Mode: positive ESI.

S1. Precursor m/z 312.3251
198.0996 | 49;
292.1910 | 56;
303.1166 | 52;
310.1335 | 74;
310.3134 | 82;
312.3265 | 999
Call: Ion formula probably C20H42NO+. A better scan would help confirm this. Retention 9.4 min.

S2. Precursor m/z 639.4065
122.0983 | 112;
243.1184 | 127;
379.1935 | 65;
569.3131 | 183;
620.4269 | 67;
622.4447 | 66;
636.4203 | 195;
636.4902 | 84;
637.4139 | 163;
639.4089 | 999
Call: Ion formula probably C33H60NaO10+. A better scan would help confirm this. Retention 11.6 min.

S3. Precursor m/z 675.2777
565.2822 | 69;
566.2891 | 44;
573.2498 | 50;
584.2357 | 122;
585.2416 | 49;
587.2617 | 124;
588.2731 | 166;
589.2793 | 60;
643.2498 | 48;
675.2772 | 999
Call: Ion formula probably C37H40N4NaO7+. Another ion of the same compound would help confirm this. Retention 9.6 min.
Peak assignments: 675.2772 = precursor | 643.2498 = C36H36N4NaO6+

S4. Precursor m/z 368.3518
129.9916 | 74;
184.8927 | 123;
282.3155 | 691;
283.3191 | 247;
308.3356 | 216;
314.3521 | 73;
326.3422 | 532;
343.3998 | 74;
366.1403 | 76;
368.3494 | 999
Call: Ion formula probably C23H46NO2+. Retention 11.1 min.
Peak assignments: 368.3494 = precursor | 326.3422 = C21H44NO+ | 282.3155 = C19H40N+

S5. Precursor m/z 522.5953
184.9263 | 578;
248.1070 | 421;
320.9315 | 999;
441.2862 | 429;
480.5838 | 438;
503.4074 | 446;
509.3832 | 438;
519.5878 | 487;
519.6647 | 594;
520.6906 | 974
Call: Ion formula probably C36H76N+. A better scan would help confirm this. Retention 10.4 min.

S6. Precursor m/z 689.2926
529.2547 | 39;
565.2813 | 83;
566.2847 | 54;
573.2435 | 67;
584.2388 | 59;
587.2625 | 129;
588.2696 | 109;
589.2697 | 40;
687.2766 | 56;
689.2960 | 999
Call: Ion C38H42N4NaO7+, likely [M+Na]+ of C38H42N4O7; structure open. Another ion of the same compound would help confirm this. Retention 9.8 min.

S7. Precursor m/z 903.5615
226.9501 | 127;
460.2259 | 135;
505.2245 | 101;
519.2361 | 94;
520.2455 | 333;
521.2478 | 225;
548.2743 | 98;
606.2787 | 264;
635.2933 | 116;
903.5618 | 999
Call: Ion C55H75N4O7+, likely [M+H]+ of C55H74N4O7; structure open. Retention 11.6 min.
Peak assignments: 903.5618 = precursor | 606.2787 = C38H40NO6+

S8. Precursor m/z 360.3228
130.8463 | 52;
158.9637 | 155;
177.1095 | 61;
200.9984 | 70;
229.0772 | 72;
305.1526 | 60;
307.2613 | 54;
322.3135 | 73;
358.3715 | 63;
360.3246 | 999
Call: The ion is C22H43NNaO+. Another ion of the same compound would help confirm this. Retention 10.0 min.

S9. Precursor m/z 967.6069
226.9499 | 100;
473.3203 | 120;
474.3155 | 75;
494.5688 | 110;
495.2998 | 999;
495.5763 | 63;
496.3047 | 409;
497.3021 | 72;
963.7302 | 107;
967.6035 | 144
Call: Ion C58H90NaO6P2+, likely [2M+Na]+ of C29H45O3P; structure open. Another ion of the same compound would help confirm this. Retention 10.1 min.

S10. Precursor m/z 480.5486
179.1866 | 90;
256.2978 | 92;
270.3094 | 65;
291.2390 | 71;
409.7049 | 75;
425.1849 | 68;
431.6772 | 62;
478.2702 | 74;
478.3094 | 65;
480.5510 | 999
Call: Ion formula probably C33H70N+. A better scan would help confirm this. Retention 10.2 min.

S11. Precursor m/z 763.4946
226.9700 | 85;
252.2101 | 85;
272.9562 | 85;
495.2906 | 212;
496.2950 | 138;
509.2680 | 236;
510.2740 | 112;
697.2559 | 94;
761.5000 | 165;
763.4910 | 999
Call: Ion formula probably C38H76KO12+. Another ion of the same compound would help confirm this. Retention 9.5 min.

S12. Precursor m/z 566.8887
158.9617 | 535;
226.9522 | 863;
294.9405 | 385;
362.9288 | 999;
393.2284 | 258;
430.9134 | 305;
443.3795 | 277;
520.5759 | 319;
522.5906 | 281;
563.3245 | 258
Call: Reads as inorganic or metal-containing ion. A better scan would help confirm this. Retention 11.3 min.

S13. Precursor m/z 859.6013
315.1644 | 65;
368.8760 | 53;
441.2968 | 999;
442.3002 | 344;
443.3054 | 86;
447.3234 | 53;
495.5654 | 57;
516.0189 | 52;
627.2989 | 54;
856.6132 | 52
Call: The ion is C52H84NaO8+. A better scan would help confirm this. Retention 10.5 min.

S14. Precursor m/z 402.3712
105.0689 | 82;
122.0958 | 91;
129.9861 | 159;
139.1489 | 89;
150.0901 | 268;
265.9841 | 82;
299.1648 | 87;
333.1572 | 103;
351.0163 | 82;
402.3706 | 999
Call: Ion formula probably C27H48NO+. A better scan would help confirm this. Retention 11.2 min.

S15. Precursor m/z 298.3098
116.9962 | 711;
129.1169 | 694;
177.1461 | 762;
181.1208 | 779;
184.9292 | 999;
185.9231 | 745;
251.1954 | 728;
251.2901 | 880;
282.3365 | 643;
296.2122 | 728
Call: Ion formula probably C19H40NO+. Retention 10.4 min.

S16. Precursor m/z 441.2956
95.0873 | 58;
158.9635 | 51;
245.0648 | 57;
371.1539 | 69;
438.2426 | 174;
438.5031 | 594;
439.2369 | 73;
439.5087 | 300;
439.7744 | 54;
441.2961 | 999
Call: Ion formula probably C26H42NaO4+. A better scan would help confirm this. Retention 11.5 min.

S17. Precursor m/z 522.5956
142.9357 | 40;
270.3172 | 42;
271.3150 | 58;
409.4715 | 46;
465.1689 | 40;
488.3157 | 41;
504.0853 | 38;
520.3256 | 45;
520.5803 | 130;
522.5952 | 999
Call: Ion formula probably C36H76N+. Retention 9.8 min.

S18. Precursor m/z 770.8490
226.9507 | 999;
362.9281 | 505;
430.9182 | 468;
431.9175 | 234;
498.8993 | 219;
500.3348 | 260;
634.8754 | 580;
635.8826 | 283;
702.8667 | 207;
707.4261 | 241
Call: Likely salt cluster ion: C11H7O18F6Na10+. A better scan would help confirm this. Retention 10.8 min.

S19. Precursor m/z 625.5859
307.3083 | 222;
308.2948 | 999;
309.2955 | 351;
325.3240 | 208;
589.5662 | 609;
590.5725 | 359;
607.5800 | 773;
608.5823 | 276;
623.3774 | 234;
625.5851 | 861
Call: Ion formula probably C38H77N2O4+. Retention 9.5 min.
Peak assignments: 625.5851 = precursor | 607.5800 = C38H75N2O3+ | 589.5662 = C38H73N2O2+ | 325.3240 = C20H41N2O+ | 308.2948 = C20H38NO+ | 307.3083 = C20H39N2+
Chance of each structure for C38H76N2O4 [M+H]+: 0.08 CCCCCCC(O)CCCCCCCCCCC(=O)NCCNC(=O)CCCCCCCCCCC(O)CCCCCC | 0.05 CCCCCCCCCCCCCCCCC(O)C(=O)NCCNC(=O)C(O)CCCCCCCCCCCCCCCC | 0.87 something else

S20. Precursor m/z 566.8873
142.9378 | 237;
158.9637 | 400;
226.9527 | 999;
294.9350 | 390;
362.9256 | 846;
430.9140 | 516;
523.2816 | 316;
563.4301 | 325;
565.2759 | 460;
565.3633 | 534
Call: Reads as inorganic or metal-containing ion. A better scan would help confirm this. Retention 10.7 min.

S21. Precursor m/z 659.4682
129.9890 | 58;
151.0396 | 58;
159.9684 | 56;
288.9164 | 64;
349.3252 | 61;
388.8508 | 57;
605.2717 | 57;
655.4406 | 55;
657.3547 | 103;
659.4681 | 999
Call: Ion formula probably C34H68NaO10+. Another ion of the same compound would help confirm this. Retention 9.5 min.

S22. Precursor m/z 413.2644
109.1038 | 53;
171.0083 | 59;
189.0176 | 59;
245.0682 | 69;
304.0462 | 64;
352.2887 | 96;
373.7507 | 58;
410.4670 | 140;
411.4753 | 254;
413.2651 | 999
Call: Ion formula probably C24H38NaO4+. A better scan would help confirm this. Retention 10.0 min.

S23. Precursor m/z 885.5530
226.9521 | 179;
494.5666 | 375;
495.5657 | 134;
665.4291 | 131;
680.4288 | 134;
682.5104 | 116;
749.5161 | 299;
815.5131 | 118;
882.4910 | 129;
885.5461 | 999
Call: Ion formula probably C55H73N4O6+. Another ion of the same compound would help confirm this. Retention 11.5 min.

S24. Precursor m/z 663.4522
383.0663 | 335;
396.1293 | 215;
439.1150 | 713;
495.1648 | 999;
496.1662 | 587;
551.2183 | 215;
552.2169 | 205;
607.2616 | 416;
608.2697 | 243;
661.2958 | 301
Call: Ion formula probably C42H64O4P+. A better scan would help confirm this. Some main peaks are unassigned, so the spectrum may be mixed. Retention 11.7 min.

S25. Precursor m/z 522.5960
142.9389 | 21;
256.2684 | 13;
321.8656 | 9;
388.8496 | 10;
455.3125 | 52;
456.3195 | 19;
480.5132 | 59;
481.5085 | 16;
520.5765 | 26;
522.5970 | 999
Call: Ion formula probably C36H76N+. Retention 10.9 min.

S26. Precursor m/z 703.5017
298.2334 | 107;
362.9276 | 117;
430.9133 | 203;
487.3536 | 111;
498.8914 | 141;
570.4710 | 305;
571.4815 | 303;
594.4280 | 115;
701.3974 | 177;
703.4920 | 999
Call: Ion formula probably C36H72NaO11+. Another ion of the same compound would help confirm this. Retention 9.5 min.

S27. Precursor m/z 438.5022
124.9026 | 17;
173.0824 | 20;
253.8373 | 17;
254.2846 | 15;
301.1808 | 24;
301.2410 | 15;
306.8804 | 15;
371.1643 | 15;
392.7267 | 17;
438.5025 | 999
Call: Ion formula probably C30H64N+. A better scan would help confirm this. Retention 10.7 min.

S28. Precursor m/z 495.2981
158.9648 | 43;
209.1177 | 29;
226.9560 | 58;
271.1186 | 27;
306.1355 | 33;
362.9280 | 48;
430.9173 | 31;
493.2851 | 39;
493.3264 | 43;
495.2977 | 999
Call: Ion formula probably C29H45NaO3P+. Another ion of the same compound would help confirm this. Retention 10.0 min.

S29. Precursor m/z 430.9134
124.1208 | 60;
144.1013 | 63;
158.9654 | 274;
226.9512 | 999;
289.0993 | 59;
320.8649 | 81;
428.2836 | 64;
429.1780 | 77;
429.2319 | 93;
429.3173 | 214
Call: Reads as inorganic or metal-containing ion. A better scan would help confirm this. Retention 11.2 min.

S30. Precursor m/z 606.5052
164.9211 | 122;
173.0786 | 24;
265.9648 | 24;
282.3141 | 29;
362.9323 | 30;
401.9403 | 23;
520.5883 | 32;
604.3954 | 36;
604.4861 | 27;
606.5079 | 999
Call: Ion formula probably C35H69NNaO5+. Another ion of the same compound would help confirm this. Retention 11.3 min.

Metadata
Source: Cyanobacteria
Acquired on: maXis
Preparation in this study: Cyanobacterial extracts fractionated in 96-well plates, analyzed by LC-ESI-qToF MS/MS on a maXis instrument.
Method: LC-ESI-qToF MS/MS, maXis
Dataset: Cyanobacteria
